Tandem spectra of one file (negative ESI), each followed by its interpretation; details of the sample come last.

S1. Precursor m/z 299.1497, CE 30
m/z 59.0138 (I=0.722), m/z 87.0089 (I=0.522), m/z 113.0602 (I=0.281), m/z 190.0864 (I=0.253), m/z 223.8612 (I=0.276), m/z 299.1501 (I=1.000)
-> Ion formula probably C15H23O6-. Estimated probability 0.76. The spectrum may be mixed. Retention time: 15.1 min.
Peak assignments: 299.1501 = precursor; 113.0602 = C6H9O2-; 87.0089 = C3H3O3-; 59.0138 = C2H3O2-

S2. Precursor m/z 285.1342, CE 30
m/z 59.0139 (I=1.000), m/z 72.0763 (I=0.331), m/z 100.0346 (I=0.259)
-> Ion formula probably C14H21O6-. A better scan would help confirm this. Estimated probability 0.88. The spectrum may be mixed. Retention time: 15.1 min.
Peak assignments: 59.0139 = C2H3O2-

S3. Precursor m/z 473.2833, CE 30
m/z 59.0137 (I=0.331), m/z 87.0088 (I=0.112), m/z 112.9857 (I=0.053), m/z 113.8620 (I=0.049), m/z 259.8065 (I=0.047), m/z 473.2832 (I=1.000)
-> Ranked ion formulas (unconfirmed): C27H41N2O3S- (58% of fragment height). The spectrum may be mixed. Retention time: 15.1 min.

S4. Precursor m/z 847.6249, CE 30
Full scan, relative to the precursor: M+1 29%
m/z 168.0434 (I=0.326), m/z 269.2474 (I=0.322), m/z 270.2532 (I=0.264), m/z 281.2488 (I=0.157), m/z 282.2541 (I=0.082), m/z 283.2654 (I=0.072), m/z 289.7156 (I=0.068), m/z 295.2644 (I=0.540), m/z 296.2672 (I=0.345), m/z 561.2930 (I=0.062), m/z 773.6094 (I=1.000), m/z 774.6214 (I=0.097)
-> The ion is C46H89NO10P-. The selected precursor is its M+1 isotope peak. Retention time: 15.1 min.

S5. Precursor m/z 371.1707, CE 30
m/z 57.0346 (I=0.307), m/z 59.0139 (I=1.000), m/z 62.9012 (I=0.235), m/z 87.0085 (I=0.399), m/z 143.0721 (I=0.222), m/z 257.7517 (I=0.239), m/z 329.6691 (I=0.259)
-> Ion formula probably C18H27O8-. Estimated probability 0.65. The spectrum may be mixed. Retention time: 15.1 min.
Peak assignments: 143.0721 = C7H11O3-; 87.0085 = C3H3O3-; 59.0139 = C2H3O2-; 57.0346 = C3H5O-

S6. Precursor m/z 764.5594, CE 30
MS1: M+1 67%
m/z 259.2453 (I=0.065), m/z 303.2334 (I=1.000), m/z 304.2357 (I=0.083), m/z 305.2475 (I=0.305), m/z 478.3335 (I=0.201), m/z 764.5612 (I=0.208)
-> C44H79NO7P-; most likely C44H80NO7P as [M-H]-. No structure assigned. Class: Glycerophospholipids. Estimated probability 0.91. Retention time: 15.1 min.
Peak assignments: 764.5612 = precursor; 305.2475 = C20H33O2-; 303.2334 = C20H31O2-

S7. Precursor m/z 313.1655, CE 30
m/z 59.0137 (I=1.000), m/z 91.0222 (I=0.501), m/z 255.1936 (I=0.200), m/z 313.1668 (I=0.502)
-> Ion formula probably C16H25O6-. A better scan would help confirm this. Estimated probability 0.85. The spectrum may be mixed. Retention time: 15.1 min.
Peak assignments: 313.1668 = precursor; 59.0137 = C2H3O2-

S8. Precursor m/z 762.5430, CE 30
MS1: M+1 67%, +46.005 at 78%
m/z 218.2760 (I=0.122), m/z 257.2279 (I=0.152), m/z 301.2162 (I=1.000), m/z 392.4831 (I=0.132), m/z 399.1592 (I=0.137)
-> Likely the lipid PC O-36:6 (C44H78NO7P, [M-H]-). Estimated probability 0.72. Retention time: 15.1 min.
Peak assignments: 301.2162 = C20H29O2-; 257.2279 = C19H29-

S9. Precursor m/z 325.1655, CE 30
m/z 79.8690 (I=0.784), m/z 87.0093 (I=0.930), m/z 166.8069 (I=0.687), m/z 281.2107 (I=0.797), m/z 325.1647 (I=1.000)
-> Ion formula probably C17H25O6-. Another ion of the same compound would help confirm this. The spectrum may be mixed. Retention time: 15.1 min.

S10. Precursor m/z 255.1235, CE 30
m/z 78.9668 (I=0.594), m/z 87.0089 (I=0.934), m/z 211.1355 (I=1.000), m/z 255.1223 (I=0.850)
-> Ion formula probably C13H19O5-. The spectrum may be mixed. Retention time: 15.1 min.

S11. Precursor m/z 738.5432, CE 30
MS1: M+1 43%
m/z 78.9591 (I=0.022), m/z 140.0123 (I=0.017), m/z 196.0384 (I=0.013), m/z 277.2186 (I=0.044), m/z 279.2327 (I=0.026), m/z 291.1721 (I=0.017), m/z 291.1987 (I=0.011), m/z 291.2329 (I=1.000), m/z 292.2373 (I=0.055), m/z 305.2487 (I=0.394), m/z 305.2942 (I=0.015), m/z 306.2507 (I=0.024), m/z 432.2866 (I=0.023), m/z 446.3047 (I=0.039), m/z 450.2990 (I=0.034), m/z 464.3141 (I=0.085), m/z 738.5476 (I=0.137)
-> C42H77NO7P-; most likely C42H78NO7P as [M-H]-. No structure assigned. Class: Glycerophospholipids. Estimated probability 0.95. Retention time: 15.1 min.
Peak assignments: 738.5476 = precursor; 464.3141 = C23H47NO6P-; 305.2487 = C20H33O2-; 291.2329 = C19H31O2-

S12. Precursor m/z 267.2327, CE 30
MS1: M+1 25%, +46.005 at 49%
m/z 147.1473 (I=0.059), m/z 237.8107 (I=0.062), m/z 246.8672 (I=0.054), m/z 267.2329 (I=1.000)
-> The ion is C17H31O2-. May be an in-source fragment. Retention time: 15.1 min.

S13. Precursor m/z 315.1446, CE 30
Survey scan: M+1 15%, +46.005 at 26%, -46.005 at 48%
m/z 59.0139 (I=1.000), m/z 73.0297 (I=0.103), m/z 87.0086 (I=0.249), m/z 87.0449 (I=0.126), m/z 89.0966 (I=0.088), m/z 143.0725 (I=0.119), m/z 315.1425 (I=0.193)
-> Ion formula probably C15H23O7-. A better scan would help confirm this. Estimated probability 0.84. Retention time: 15.1 min.
Peak assignments: 315.1425 = precursor; 89.0966 = C5H13O-; 87.0449 = C4H7O2-; 87.0086 = C3H3O3-; 73.0297 = C3H5O2-; 59.0139 = C2H3O2-

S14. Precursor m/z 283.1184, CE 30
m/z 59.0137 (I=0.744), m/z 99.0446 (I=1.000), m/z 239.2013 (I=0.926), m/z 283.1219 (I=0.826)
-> Ion formula probably C14H19O6-. Estimated probability 0.88. The spectrum may be mixed. Retention time: 15.1 min.
Peak assignments: 283.1219 = precursor; 99.0446 = C5H7O2-; 59.0137 = C2H3O2-

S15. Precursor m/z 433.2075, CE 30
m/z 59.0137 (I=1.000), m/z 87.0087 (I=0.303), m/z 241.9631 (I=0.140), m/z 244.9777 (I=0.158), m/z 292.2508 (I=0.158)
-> Ion formula probably C20H33O10-. Estimated probability 0.63. The spectrum may be mixed. Retention time: 15.1 min.
Peak assignments: 87.0087 = C3H3O3-; 59.0137 = C2H3O2-

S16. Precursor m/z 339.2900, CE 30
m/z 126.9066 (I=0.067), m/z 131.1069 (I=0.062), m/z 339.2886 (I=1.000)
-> The ion is C21H39O3-. A better scan would help confirm this. The spectrum may be mixed. Retention time: 15.1 min.

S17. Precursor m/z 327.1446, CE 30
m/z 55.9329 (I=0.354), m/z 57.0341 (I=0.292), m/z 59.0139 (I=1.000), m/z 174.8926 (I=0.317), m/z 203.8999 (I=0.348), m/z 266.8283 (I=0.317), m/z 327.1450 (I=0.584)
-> Ion formula probably C16H23O7-. A better scan would help confirm this. The spectrum may be mixed. Retention time: 15.1 min.

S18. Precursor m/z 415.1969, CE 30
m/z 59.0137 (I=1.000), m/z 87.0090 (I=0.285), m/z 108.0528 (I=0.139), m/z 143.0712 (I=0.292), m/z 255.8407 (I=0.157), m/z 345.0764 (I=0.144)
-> Ion formula probably C20H31O9-. Estimated probability 0.71. The spectrum may be mixed. Retention time: 15.1 min.
Peak assignments: 143.0712 = C7H11O3-; 87.0090 = C3H3O3-; 59.0137 = C2H3O2-

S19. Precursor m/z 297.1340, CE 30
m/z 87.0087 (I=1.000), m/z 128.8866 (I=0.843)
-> Ion formula probably C15H21O6-. Another ion of the same compound would help confirm this. Estimated probability 0.80. The spectrum may be mixed. Retention time: 15.1 min.
Peak assignments: 87.0087 = C3H3O3-

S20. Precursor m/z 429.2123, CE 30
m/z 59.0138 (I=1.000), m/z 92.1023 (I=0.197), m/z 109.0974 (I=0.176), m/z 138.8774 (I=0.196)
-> Ion formula probably C21H33O9-. A better scan would help confirm this. Estimated probability 0.71. The spectrum may be mixed. Retention time: 15.1 min.
Peak assignments: 59.0138 = C2H3O2-

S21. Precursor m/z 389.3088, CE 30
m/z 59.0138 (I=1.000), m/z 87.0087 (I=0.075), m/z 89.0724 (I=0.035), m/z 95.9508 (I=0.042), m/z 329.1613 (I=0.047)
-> Ranked ion formulas (unconfirmed): C22H45O3S- (68% of fragment height). The spectrum may be mixed. Retention time: 15.1 min.

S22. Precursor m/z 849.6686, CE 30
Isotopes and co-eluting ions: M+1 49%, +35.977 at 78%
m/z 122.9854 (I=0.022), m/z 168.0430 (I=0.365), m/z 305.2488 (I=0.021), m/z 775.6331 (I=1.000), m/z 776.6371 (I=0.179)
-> Likely the lipid SM 39:0;O3 (C44H91N2O7P, [M+CH3COO]-). Estimated probability 0.71. Retention time: 15.1 min.
Peak assignments: 775.6331 = C43H88N2O7P- (loss of C3H6O2); 168.0430 = C4H11NO4P-

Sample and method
Organism or sample type: Caenorhabditis elegans
Acquired on: Thermo Orbitrap ID-X Tribrid
Run details: medium: NGM plates with OP50, 51 mM NaCl; time: day 1 adult; genotype: wild type; material: whole worms (day 1 adults); method: negative mode lipidomics, C18; sample source: C.Elegans tissue
Dataset: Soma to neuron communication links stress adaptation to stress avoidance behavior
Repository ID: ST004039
